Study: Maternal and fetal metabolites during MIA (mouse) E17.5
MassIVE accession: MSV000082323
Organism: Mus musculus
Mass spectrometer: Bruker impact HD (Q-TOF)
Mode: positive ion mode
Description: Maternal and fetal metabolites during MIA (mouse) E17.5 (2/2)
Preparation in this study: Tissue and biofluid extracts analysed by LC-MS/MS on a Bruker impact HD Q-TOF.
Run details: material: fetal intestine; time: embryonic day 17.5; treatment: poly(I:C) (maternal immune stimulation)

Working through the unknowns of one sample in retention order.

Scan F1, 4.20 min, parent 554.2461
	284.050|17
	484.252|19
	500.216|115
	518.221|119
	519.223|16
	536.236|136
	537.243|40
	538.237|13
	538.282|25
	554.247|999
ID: Losses from the precursor: H2O to 536.236, 3 H2O to 500.216.

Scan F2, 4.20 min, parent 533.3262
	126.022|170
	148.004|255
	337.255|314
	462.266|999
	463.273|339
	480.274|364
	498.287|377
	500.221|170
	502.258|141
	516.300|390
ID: Likely Taurocholic acid, CC(CCC(=O)NCCS(=O)(=O)O)C1CCC2C3C(O)CC4CC(O)CCC4(C)C3CC(O)C12C or a close isomer (C26H45NO7S, [M+NH4]+). Likely class: Steroids and steroid derivatives. (p = 0.79).
Structure candidates for C26H45NO7S [M+NH4]+, most likely first: Taurocholic acid, CC(CCC(=O)NCCS(=O)(=O)O)C1CCC2C3C(O)CC4CC(O)CCC4(C)C3CC(O)C12C, p=21%; CC(CCC(=O)NCCS(=O)(=O)O)C1CCC2C3(O)CCC4CC(O)CCC4(C)C3CC(O)C12C, p=9%; CC(CCC(=O)NCCS(=O)(=O)O)C1CCC2C3C(O)CC4CC(O)CCC4(C)C3(O)CCC12C, p=5%; CC1CC(O)CC2CC(O)C3C(CC(O)C4(C)C(C(C)CCC(=O)NCCS(=O)(=O)O)CCC34)C12, p=5%; CC(CCC(=O)NCCS(=O)(=O)O)C1C(O)CC2C3C(O)CC4CC(O)CCC4(C)C3CCC21C, p=4%; other, p=56%
Peak formulas, by exact mass: 126.022 C2H8NO3S+; 463.273 C23H43O7S+ (loss of C3H6N2); 498.287 C26H44NO6S+ (loss of H2O + NH3); 516.300 C26H46NO7S+ (loss of NH3)

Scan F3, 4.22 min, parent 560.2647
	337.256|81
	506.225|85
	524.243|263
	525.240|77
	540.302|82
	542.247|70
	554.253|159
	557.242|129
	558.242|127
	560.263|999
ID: Losses from the precursor: 2 H2O to 524.243.

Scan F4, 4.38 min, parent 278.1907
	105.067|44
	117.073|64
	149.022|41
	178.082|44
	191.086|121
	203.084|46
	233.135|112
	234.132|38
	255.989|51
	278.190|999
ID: The ion is C20H24N+.

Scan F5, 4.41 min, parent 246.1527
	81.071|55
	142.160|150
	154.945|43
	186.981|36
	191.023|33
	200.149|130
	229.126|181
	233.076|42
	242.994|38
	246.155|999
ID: Losses from the precursor: NH3 to 229.126. Fragments with one fitting formula: 81.071 C6H9+.

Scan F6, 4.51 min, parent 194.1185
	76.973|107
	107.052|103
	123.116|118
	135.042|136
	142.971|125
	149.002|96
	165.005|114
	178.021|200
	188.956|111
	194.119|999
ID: Ion formula probably C11H16NO2+. This scan alone may not settle the call.

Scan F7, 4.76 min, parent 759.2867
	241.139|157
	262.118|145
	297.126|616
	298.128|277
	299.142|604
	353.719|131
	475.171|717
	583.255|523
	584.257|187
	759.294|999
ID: Ion formula probably C39H43N4O12+. (p = 0.50).
Peak formulas, by exact mass: 241.139 C8H21N2O6+; 262.118 C13H16N3O3+; 297.126 C20H15N3+•; 475.171 C23H27N2O9+; 759.294 C39H43N4O12+ precursor

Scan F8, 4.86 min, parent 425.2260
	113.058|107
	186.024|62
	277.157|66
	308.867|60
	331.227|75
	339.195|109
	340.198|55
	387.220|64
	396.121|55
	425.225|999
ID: Ion formula probably C19H34N2NaO7+. This scan alone may not settle the call.
